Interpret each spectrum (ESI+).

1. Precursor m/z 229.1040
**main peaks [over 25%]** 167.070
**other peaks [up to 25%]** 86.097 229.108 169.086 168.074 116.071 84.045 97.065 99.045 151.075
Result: Formula: undetermined. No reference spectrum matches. Retention 0.8 min.

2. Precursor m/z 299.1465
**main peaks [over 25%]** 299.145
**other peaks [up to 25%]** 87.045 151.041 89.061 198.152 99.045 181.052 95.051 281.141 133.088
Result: Ion formula probably C13H24NaO6+. A better scan would help confirm this. Retention 0.8 min.

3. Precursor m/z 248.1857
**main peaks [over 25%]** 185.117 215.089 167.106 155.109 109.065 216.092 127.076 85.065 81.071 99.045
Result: Likely formula C12H22O4 ([M+NH4]+, ion C12H26NO4+). Retention 0.8 min.

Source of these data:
Listed for the study as a whole: Homo sapiens, environmental samples
Acquired on: Orbitrap (Q-Exactive)
Study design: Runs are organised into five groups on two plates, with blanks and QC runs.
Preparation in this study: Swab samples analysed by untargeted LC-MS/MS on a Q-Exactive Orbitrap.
Material: swab
MassIVE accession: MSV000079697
